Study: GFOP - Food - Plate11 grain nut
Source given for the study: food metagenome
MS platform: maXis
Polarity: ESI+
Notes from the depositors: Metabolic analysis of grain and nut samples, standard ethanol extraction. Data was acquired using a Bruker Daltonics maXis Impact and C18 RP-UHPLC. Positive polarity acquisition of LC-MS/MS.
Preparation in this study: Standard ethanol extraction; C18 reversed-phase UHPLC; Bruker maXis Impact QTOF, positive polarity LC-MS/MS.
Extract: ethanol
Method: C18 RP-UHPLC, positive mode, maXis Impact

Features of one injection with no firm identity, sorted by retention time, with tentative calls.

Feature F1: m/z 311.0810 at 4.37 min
m/z 311.0811 = 22 [precursor]; 245.1032 = 13 [C12H13N4O2+ (loss of H2O2S)]; 230.0795 = 5; 218.0231 = 9 [C6H8N3O4S+ (piece *S(=O)(=O)Nc1cc(OC)nc(OC)n1)]; 173.0584 = 7; 157.0794 = 7; 156.0767 = 100 [C6H10N3O2+ (piece *Nc1cc(OC)nc(OC)n1)]; 156.0114 = 40 [C6H6NO2S+ (piece *S(=O)(=O)c1ccc(N)cc1)]; 155.0683 = 9; 154.0611 = 10 [C6H8N3O2+ (piece *Nc1cc(OC)nc(OC)n1)]; 141.0530 = 4; 110.0602 = 4; 108.0445 = 35 [C6H6NO+]; 92.0500 = 16 [C6H6N+ (piece *c1ccc(N)cc1)].
Annotation: [M+H]+ of C12H14N4O4S, probably Sulfadimethoxine, COc1cc(NS(=O)(=O)c2ccc(N)cc2)nc(OC)n1. Class: Benzene and substituted derivatives. (p = 0.79).
Chance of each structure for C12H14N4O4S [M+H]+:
Sulfadimethoxine, COc1cc(NS(=O)(=O)c2ccc(N)cc2)nc(OC)n1 0.79
sulphamoprine, COc1cc(OC)nc(NS(=O)(=O)c2ccc(N)cc2)n1 0.09
Sulfadoxine, COc1ncnc(NS(=O)(=O)c2ccc(N)cc2)c1OC 0.05
something else 0.07

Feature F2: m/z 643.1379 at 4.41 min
m/z 641.3362 = 7; 640.3331 = 32; 640.2672 = 7; 640.1934 = 6; 335.0605 = 8; 334.0671 = 16; 333.1180 = 10; 333.0633 = 100; 326.0938 = 5; 325.0935 = 23; 181.0504 = 11; 164.0415 = 9; 163.0389 = 72; 120.0436 = 6 [C7H6NO+].
Annotation: The ion is C24H28N8NaO8S2+. This scan alone may not settle the call. (p = 0.94)

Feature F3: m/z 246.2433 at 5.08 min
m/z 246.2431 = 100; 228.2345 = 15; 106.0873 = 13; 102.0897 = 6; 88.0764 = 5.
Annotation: The ion is C14H32NO2+. This scan alone may not settle the call.

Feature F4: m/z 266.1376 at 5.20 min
m/z 254.1173 = 5; 208.0675 = 9; 207.0660 = 100 [C11H11O4+ (loss of C3H9N)]; 164.0433 = 11; 163.0384 = 68 [C9H7O3+ (loss of C5H13NO)]; 145.0262 = 7; 135.0425 = 13.
Annotation: Likely Caffeoylcholine, C[N+](C)(C)CCOC(=O)C=Cc1ccc(O)c(O)c1 or a close isomer (C14H20NO4, [M]+). Class: Cinnamic acids and derivatives. (p = 0.80).
Chance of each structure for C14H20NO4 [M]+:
Caffeoylcholine, C[N+](C)(C)CCOC(=O)C=Cc1ccc(O)c(O)c1 0.35
something else 0.65

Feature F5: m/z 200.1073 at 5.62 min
m/z 200.1062 = 29 [precursor]; 198.0941 = 10; 185.0853 = 11; 167.0770 = 5; 165.0730 = 3; 155.0751 = 8; 110.0571 = 4; 109.0523 = 100 [C6H7NO+•]; 108.0449 = 11 [C6H6NO+ (loss of C7H8)]; 107.0725 = 13 [C7H9N+•]; 106.0657 = 13 [C7H8N+ (loss of C6H6O)]; 91.0562 = 3.
Annotation: [M+H]+ of C13H13NO; a weak lead is 3-(4-methylanilino)phenol, Cc1ccc(Nc2cccc(O)c2)cc1 or something close to it. Class: Benzene and substituted derivatives. (p = 0.50)

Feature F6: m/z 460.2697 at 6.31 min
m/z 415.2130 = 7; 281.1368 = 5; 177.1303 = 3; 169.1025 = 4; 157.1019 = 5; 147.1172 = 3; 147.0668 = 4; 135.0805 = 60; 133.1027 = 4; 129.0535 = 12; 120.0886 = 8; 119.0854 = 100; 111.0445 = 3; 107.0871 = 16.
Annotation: Low-mass fragments fit 135.0805 C9H11O+, 119.0854 C9H11+. Formula: undetermined. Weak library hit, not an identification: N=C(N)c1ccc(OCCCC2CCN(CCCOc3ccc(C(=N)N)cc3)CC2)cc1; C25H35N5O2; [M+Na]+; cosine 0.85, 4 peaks.

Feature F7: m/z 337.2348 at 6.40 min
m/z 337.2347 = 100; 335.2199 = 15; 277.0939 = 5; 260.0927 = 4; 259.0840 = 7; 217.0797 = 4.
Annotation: Ion formula probably C18H34NaO4+.

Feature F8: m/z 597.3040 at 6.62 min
m/z 373.2233 = 7 [C19H33O7+]; 338.2780 = 18; 337.2745 = 100 [C21H37O3+]; 335.0691 = 4; 317.0598 = 4; 264.2405 = 4; 263.2377 = 9 [C18H31O+]; 261.0355 = 4; 177.1654 = 4; 155.0103 = 13 [C3H8O5P+]; 147.1173 = 4; 98.9842 = 3; 95.0866 = 4.
Annotation: A weak lead: LPI 18:2, C27H49O12P, [M+H]+. (p = 0.66)

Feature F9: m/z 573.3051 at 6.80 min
m/z 335.0708 = 3; 314.2785 = 23; 313.2738 = 100 [C19H37O3+]; 239.2380 = 4 [C16H31O+]; 173.0215 = 4; 155.0112 = 13 [C3H8O5P+]; 98.9855 = 3.
Annotation: Likely the lipid LPI 16:0 (C25H49O12P, [M+H]+). (p = 0.90)

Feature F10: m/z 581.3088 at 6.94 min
m/z 427.3021 = 5; 340.2916 = 13; 339.2889 = 43 [C21H39O3+]; 317.0667 = 7; 266.2595 = 7; 265.2536 = 21 [C18H33O+]; 247.2423 = 8 [C18H31+]; 243.0306 = 4; 155.0107 = 100 [C3H8O5P+]; 149.1340 = 8; 135.1167 = 10 [C10H15+]; 121.1011 = 4 [C9H13+]; 109.0997 = 6; 98.9843 = 12 [H4O4P+].
Annotation: A weak lead: LPI 18:1, C27H51O12P, [M+H-H2O]+. (p = 0.53)

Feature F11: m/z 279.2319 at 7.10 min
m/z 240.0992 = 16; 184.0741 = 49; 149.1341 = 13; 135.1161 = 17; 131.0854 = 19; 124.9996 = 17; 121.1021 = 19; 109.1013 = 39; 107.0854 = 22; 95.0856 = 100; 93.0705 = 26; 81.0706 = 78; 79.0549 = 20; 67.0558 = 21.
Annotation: Low-mass fragments fit 109.1013 C8H13+, 107.0854 C8H11+, 95.0856 C7H11+, 93.0705 C7H9+, 79.0549 C6H7+. Formula: undetermined. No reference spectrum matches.

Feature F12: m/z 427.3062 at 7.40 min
m/z 266.2563 = 23; 265.2527 = 100 [C18H33O+ (loss of C6H10O5)]; 247.2424 = 26 [C18H31+ (loss of C6H12O6)]; 149.1329 = 21 [C11H17+]; 135.1169 = 35 [C10H15+]; 127.0389 = 10 [C6H7O3+]; 123.1169 = 11 [C9H15+]; 121.1012 = 27 [C9H13+]; 111.1173 = 13 [C8H15+]; 109.1013 = 14 [C8H13+]; 97.1020 = 16 [C7H13+]; 97.0287 = 31 [C5H5O2+]; 95.0856 = 20 [C7H11+]; 83.0863 = 14 [C6H11+].
Annotation: Ion formula probably C24H43O6+. (p = 0.89)

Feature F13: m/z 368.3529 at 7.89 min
m/z 368.3529 = 11 [precursor]; 310.2828 = 20; 309.2791 = 100 [C20H37O2+ (loss of C3H9N)].
Annotation: Likely formula C23H46NO2 ([M]+, ion C23H46NO2+). (p = 0.83)

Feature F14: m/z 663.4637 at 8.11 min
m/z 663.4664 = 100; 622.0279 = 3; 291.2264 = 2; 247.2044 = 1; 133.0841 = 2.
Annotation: Ion formula probably C33H68NaO11+. This ion alone may not settle the call.

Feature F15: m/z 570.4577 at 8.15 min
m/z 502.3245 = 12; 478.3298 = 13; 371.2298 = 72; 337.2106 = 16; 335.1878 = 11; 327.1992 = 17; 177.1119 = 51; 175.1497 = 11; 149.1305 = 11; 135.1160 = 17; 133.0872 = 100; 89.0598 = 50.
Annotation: The ion is C29H64NO9+. This scan alone may not settle the call.

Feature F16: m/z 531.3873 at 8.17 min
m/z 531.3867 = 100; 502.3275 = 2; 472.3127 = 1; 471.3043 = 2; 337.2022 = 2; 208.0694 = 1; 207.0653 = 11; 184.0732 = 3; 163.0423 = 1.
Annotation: The ion is C27H56NaO8+. This ion alone may not settle the call.

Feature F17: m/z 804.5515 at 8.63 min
m/z 804.5519 = 100 [precursor]; 747.4844 = 8; 746.4813 = 34; 745.4766 = 68 [C41H71NaO8P+ (loss of C3H9N)]; 623.4918 = 7; 622.4891 = 33; 621.4858 = 85; 601.5091 = 4; 600.5075 = 13; 599.5032 = 36; 184.0741 = 6; 164.9922 = 7 [C2H7NaO5P+]; 146.9816 = 88 [C2H5NaO4P+]; 86.0980 = 7.
Annotation: Likely formula C44H80NO8P ([M+Na]+, ion C44H80NNaO8P+). Class: Glycerophospholipids. (p = 0.82)

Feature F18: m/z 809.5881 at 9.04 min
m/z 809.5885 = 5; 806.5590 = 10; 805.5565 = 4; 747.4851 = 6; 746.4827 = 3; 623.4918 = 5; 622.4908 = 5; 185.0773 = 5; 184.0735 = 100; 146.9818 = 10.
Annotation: Ion formula probably C44H84NNaO8P+. The selected precursor is its M+1 isotope peak. (p = 0.58)

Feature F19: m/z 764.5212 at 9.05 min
m/z 764.5197 = 10 [precursor]; 721.4779 = 5 [C39H71NaO8P+ (loss of C2H5N)]; 708.4692 = 4; 707.4628 = 12 [C38H69NaO8P+ (loss of C3H7N)]; 624.5043 = 3; 623.4999 = 7 [C39H68NaO4+ (loss of C2H8NO4P)]; 601.5217 = 5 [C39H69O4+ (loss of C2H7NNaO4P)]; 584.4741 = 4; 583.4709 = 11; 561.4902 = 5; 184.0737 = 100; 164.0084 = 11 [C2H8NNaO4P+]; 146.9818 = 12 [C2H5NaO4P+]; 120.9653 = 3.
Annotation: Ion formula probably C41H76NNaO8P+. Class: Glycerophospholipids. (p = 0.58)

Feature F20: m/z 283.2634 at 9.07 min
m/z 163.1451 = 48; 149.1320 = 58 [C11H17+ (loss of C7H18O2)]; 139.1113 = 45 [C9H15O+ (loss of C9H20O)]; 135.1168 = 92 [C10H15+ (loss of C8H20O2)]; 125.0968 = 41 [C8H13O+ (loss of C10H22O)]; 121.1015 = 95 [C9H13+ (loss of C9H22O2)]; 111.0800 = 34 [C7H11O+ (loss of C11H24O)]; 109.1014 = 40 [C8H13+ (loss of C10H22O2)]; 107.0850 = 100 [C8H11+ (loss of C10H24O2)]; 97.1020 = 46 [C7H13+ (loss of C11H22O2)]; 97.0653 = 52 [C6H9O+ (loss of C12H26O)]; 95.0869 = 85; 93.0705 = 36 [C7H9+ (loss of C11H26O2)]; 69.0711 = 42.
Annotation: Likely formula C18H34O2 ([M+H]+, ion C18H35O2+). (p = 0.84)

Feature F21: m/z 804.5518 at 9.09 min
m/z 804.5516 = 100 [precursor]; 747.4850 = 7; 746.4817 = 30; 745.4781 = 67 [C41H71NaO8P+ (loss of C3H9N)]; 623.4917 = 6; 622.4894 = 31; 621.4852 = 76; 600.5076 = 12; 599.5034 = 30; 465.2374 = 3; 184.0735 = 39; 164.9928 = 6 [C2H7NaO5P+]; 146.9816 = 77 [C2H5NaO4P+]; 86.0969 = 7 [C5H12N+].
Annotation: Likely formula C44H80NO8P ([M+Na]+, ion C44H80NNaO8P+). Class: Glycerophospholipids. (p = 0.83)

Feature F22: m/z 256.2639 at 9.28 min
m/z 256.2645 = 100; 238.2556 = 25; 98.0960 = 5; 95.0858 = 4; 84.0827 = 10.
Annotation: The ion is C16H34NO+. This scan alone may not settle the call.

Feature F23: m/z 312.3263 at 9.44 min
m/z 312.3260 = 100 [precursor]; 310.3146 = 4; 88.0765 = 11 [C4H10NO+].
Annotation: Likely formula C20H41NO ([M+H]+, ion C20H42NO+). (p = 0.82).
Chance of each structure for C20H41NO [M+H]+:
4-hexadecylmorpholine, CCCCCCCCCCCCCCCCN1CCOCC1 0.34
something else 0.66

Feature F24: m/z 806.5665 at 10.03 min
m/z 806.5673 = 100 [precursor]; 749.5016 = 7; 748.4975 = 29; 747.4943 = 58 [C41H73NaO8P+ (loss of C3H9N)]; 625.5075 = 6; 624.5045 = 27; 623.5021 = 59; 602.5211 = 9; 601.5198 = 24 [C39H69O4+]; 467.2555 = 3 [C25H40O6P+]; 465.2385 = 3 [C23H39NaO6P+]; 164.9931 = 5 [C2H7NaO5P+]; 146.9819 = 70 [C2H5NaO4P+]; 86.0979 = 5.
Annotation: Ion formula probably C44H82NNaO8P+. Class: Glycerophospholipids. (p = 0.74)

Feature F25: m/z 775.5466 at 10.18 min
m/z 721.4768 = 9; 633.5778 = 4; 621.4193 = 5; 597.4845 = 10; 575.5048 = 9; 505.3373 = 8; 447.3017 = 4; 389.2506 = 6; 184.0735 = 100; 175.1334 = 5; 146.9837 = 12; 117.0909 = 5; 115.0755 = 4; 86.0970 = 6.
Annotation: Low-mass fragments fit 117.0909 C6H13O2+, 86.0970 C5H12N+. Formula: undetermined. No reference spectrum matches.

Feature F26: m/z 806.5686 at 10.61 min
m/z 806.5684 = 100 [precursor]; 749.4963 = 7; 748.4976 = 24; 747.4933 = 60 [C41H73NaO8P+ (loss of C3H9N)]; 625.5071 = 5; 624.5037 = 26; 623.5016 = 71; 602.5258 = 12; 601.5189 = 28; 467.2515 = 4; 184.0739 = 16; 164.9928 = 6 [C2H7NaO5P+]; 146.9817 = 77 [C2H5NaO4P+]; 86.0968 = 5 [C5H12N+].
Annotation: Ion formula probably C44H82NNaO8P+. Class: Glycerophospholipids. (p = 0.74)

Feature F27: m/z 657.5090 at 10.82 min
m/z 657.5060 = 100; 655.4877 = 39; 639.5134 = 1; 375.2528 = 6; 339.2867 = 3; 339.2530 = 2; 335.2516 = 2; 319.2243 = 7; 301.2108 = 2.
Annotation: Ion formula probably C39H70NaO6+. This scan alone may not settle the call.

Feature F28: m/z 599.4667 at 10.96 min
m/z 599.4651 = 100 [precursor]; 596.3655 = 2; 499.3745 = 3 [C30H52NaO4+ (loss of C6H12O)]; 447.2968 = 2; 409.2696 = 2; 322.2714 = 6; 321.2385 = 5; 319.2246 = 3 [C18H32NaO3+]; 318.2100 = 10; 317.2092 = 53 [C18H30NaO3+]; 299.1993 = 2.
Annotation: Likely formula C36H64O5 ([M+Na]+, ion C36H64NaO5+). Class: Fatty Acyls. (p = 0.72)

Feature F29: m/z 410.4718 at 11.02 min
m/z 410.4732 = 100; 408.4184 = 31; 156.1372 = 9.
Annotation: Ion formula probably C28H60N+. This scan alone may not settle the call.
